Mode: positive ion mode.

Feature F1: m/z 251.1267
84.960 121
85.029 110 <C4H5O2+>
93.057 86
137.060 177 <C8H9O2+>
209.118 999 <C12H17O3+>
210.951 109
228.914 113
232.928 168
233.117 104 <C14H17O3+>
251.125 129
Assignment: Ion formula probably C14H19O4+. A better scan would help confirm this. Confidence 0.81. It comes off at 8.5 min.

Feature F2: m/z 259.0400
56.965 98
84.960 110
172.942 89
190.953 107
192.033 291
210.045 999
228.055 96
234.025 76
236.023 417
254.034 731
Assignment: Reads as metal adduct ion. Confidence 0.66. It comes off at 8.5 min.

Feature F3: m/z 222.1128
58.066 461 <C3H8N+>
91.054 265 <C7H7+>
105.034 402 <C7H5O+>
119.049 487 <C8H7O+>
119.086 146 <C9H11+>
135.044 172 <C8H7O2+>
163.039 148 <C9H7O3+>
163.076 167 <C10H11O2+>
178.123 439 <C11H16NO+>
222.113 999 <C12H16NO3+ precursor>
Assignment: Likely formula C12H16NO3 ([M]+, ion C12H16NO3+). Confidence 0.76. It comes off at 8.5 min.
Possible structures for C12H16NO3 [M]+ (probability): C[N+](C)(C)C(C(=O)O)C(=O)c1ccccc1 (in silico): 0.17 | none of these: 0.83

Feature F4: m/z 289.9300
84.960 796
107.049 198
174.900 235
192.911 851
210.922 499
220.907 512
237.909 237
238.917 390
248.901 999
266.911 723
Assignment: Reads as inorganic or metal-containing ion. Confidence 0.80. It comes off at 8.5 min.

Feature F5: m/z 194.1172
58.066 154 <C3H8N+>
91.054 132 <C7H7+>
105.034 246 <C7H5O+>
119.049 174 <C8H7O+>
133.101 122 <C10H13+>
135.044 545 <C8H7O2+>
138.066 206
153.055 199
177.055 196
194.118 999 <C11H16NO2+ precursor>
Assignment: Ion formula probably C11H16NO2+. Confidence 0.57. It comes off at 8.5 min.

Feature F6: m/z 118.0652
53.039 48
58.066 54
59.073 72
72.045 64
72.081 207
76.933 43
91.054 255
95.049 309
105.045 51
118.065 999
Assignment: Composition C8H8N+; not identified further. It comes off at 8.5 min.

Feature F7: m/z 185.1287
83.086 77 <C6H11+>
100.076 64 <C5H10NO+>
107.086 65 <C8H11+>
109.029 77
117.980 65
121.101 62
125.107 261 <C7H13N2+>
126.092 999 <C7H12NO+>
143.118 132 <C7H15N2O+>
185.129 204 <C9H17N2O2+ precursor>
Assignment: Likely formula C9H16N2O2 ([M+H]+, ion C9H17N2O2+). Confidence 0.81. It comes off at 8.5 min.
Possible structures for C9H16N2O2 [M+H]+ (probability): N-[3-(2-oxopyrrolidin-1-yl)propyl]acetamide, CC(=O)NCCCN1CCCC1=O: 0.24 | none of these: 0.76

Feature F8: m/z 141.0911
67.055 274 <C5H7+>
71.050 413 <C4H7O+>
72.938 395
81.070 504 <C6H9+>
90.948 256
95.049 221 <C6H7O+>
95.086 813 <C7H11+>
97.065 345 <C6H9O+>
113.964 999
131.974 477
Assignment: Composition C8H13O2+; not identified further. Confidence 0.99. It comes off at 8.5 min.

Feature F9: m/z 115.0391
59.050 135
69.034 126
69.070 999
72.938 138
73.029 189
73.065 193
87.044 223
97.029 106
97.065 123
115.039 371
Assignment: Neutral losses: H2O to 97.029, CO to 87.044, C2H2O to 73.029, CH2O2 to 69.034. Fragments with one fitting formula: 87.044 C4H7O2+, 73.029 C3H5O2+, 69.034 C4H5O+, 59.050 C3H7O+. It comes off at 8.5 min.

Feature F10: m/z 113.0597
67.055 462 <C5H7+>
71.050 999 <C4H7O+>
72.938 488
85.065 84 <C5H9O+>
90.948 270
95.013 127
95.049 158 <C6H7O+>
95.086 187
108.959 81
113.060 203 <C6H9O2+ precursor>
Assignment: Likely formula C6H8O2 ([M+H]+, ion C6H9O2+). Confidence 0.86. It comes off at 8.6 min.

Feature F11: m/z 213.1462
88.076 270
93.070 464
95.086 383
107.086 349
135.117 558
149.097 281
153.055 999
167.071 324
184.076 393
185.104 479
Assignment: No annotation. It comes off at 8.6 min.

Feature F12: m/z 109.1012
53.039 176 <C4H5+>
67.055 999 <C5H7+>
67.935 495
79.055 359 <C6H7+>
80.058 178
81.034 192
81.070 712 <C6H9+>
87.004 131
107.049 99
109.101 622 <C8H13+ precursor>
Assignment: Composition C8H13+; not identified further. A better scan would help confirm this. Confidence 0.96. It comes off at 8.6 min.
Possible structures for C8H12 [M+H]+ (probability): 4-Vinylcyclohexene, C=CC1CC=CCC1: 0.05 | 1,3-Octadiene, C1=CCCCCC=C1: 0.04 | none of these: 0.91

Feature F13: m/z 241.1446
57.071 428 <C4H9+>
69.070 381 <C5H9+>
71.086 390 <C5H11+>
81.070 432 <C6H9+>
83.086 546 <C6H11+>
95.086 668 <C7H11+>
130.050 999
177.091 641 <C11H13O2+>
181.086 919 <C10H13O3+>
205.123 465 <C13H17O2+>
Assignment: Likely formula C13H20O4 ([M+H]+, ion C13H21O4+). Confidence 0.77. It comes off at 8.6 min.

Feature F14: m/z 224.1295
69.070 516 <C5H9+>
91.054 665 <C7H7+>
93.070 674 <C7H9+>
131.049 559 <C9H7O+>
149.024 743
155.975 999
163.076 659 <C10H11O2+>
177.957 732
181.086 647 <C10H13O3+>
200.972 679
Assignment: Ion formula probably C12H18NO3+. This spectrum alone may not be enough to confirm it. Confidence 0.62. It comes off at 8.7 min.

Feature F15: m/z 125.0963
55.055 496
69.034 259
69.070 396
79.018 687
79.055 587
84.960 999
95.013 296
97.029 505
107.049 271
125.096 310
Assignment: Composition C8H13O+; not identified further. It comes off at 8.7 min.

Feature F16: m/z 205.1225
84.045 105
86.097 92
107.049 149 <C7H7O+>
117.070 126 <C9H9+>
126.055 191
131.049 999 <C9H7O+>
138.055 134
159.117 305 <C12H15+>
163.076 486 <C10H11O2+>
205.122 110 <C13H17O2+ precursor>
Assignment: Composition C13H17O2+; not identified further. Confidence 0.99. It comes off at 8.7 min.
Possible structures (probability): 2-Hydroxyibuprofen, CC(C(=O)O)c1ccc(CC(C)(C)O)cc1 as [M+H-H2O]+: 0.28 | 3-Isovalidene-3alpha,4-dihydrophthalide, CC(C)CC=C1OC(=O)C2=CC=CCC12 as [M+H]+: 0.05 | none of these: 0.67

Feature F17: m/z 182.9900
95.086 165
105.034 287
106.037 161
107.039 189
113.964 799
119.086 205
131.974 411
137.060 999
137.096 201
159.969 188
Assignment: Reads as inorganic or metal-containing ion. A better scan would help confirm this. Confidence 0.78. It comes off at 8.7 min.

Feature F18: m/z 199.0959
74.097 610
93.070 531 <C7H9+>
95.049 331 <C6H7O+>
107.086 296 <C8H11+>
123.044 280 <C7H7O2+>
135.081 728 <C9H11O+>
140.047 999 <C7H8O3+•>
153.091 643 <C9H13O2+>
155.071 405 <C8H11O3+>
181.086 554 <C10H13O3+>
Assignment: Likely formula C10H14O4 ([M+H]+, ion C10H15O4+). Confidence 0.80. It comes off at 8.7 min.

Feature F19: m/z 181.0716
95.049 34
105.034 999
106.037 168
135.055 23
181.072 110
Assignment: Ion formula probably C7H9N4O2+. A better scan would help confirm this. It comes off at 8.8 min.

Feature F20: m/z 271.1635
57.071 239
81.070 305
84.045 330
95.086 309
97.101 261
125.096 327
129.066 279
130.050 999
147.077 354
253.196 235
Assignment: Fragments with one fitting formula: 147.077 C5H11N2O3+, 130.050 C5H8NO3+, 129.066 C5H9N2O2+, 97.101 C7H13+, 95.086 C7H11+, 84.045 C4H6NO+, 81.070 C6H9+, 57.071 C4H9+. It comes off at 8.8 min.

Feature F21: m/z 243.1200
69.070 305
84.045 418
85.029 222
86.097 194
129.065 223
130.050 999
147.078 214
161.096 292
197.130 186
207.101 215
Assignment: Fragments with one fitting formula: 86.097 C5H12N+, 84.045 C4H6NO+, 69.070 C5H9+. It comes off at 8.9 min.

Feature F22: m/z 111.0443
55.018 374 <C3H3O+>
55.055 999 <C4H7+>
67.055 272 <C5H7+>
69.034 364 <C4H5O+>
69.070 443
83.049 671 <C5H7O+>
87.004 228
88.004 269
93.070 224
111.044 635 <C6H7O2+ precursor>
Assignment: Likely formula C6H6O2 ([M+H]+, ion C6H7O2+). Confidence 0.76. It comes off at 8.9 min.
Possible structures for C6H6O2 [M+H]+ (probability): Hydroquinone, Oc1ccc(O)cc1: 0.09 | Catechol, Oc1ccccc1O: 0.05 | Resorcinol, Oc1cccc(O)c1: 0.04 | none of these: 0.82

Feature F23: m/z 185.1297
83.086 85 <C6H11+>
98.060 69 <C5H8NO+>
109.029 91
113.964 88
116.972 66
117.980 139
125.107 237 <C7H13N2+>
126.091 999 <C7H12NO+>
143.118 133 <C7H15N2O+>
185.129 190 <C9H17N2O2+ precursor>
Assignment: Likely formula C9H16N2O2 ([M+H]+, ion C9H17N2O2+). Confidence 0.80. It comes off at 8.9 min.
Possible structures for C9H16N2O2 [M+H]+ (probability): N-[3-(2-oxopyrrolidin-1-yl)propyl]acetamide, CC(=O)NCCCN1CCCC1=O: 0.24 | none of these: 0.76

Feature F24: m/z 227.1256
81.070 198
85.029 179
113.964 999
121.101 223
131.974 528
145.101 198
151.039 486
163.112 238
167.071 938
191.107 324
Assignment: No confident match or formula. It comes off at 8.9 min.

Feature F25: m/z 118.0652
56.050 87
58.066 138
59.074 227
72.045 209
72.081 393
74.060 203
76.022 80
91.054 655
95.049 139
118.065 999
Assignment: Composition C8H8N+; not identified further. It comes off at 8.9 min.

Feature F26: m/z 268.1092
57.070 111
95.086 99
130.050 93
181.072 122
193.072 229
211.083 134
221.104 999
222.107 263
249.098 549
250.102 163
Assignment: Fragments with one fitting formula: 95.086 C7H11+, 57.070 C4H9+. It comes off at 8.9 min.

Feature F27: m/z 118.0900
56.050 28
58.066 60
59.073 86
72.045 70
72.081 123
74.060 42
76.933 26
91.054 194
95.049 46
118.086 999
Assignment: Not annotated. It comes off at 8.9 min.

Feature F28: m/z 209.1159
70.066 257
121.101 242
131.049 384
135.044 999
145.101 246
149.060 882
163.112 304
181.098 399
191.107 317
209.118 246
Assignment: Neutral losses: H2O to 191.107. Fragments with one fitting formula: 145.101 C11H13+, 121.101 C9H13+, 70.066 C4H8N+. It comes off at 8.9 min.

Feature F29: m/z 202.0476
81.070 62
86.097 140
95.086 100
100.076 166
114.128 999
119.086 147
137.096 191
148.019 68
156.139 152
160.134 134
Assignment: Not annotated. It comes off at 8.9 min.

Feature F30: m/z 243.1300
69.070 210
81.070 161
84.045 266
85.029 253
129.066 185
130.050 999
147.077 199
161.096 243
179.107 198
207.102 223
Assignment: Fragments with one fitting formula: 69.070 C5H9+. It comes off at 8.9 min.

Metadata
Organism or sample type: Homo sapiens
Acquired on: Q Exactive
Preparation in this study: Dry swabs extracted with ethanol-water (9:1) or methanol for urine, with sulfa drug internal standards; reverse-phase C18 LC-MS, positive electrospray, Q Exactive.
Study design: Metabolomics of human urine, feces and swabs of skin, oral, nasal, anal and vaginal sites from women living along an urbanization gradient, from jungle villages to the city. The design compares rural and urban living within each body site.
Clinical group: healthy
Extract: methanol
Material: urine
Method: C18 positive ESI, Q Exactive
Data set: Amerindians UrbanizationGradient
Repository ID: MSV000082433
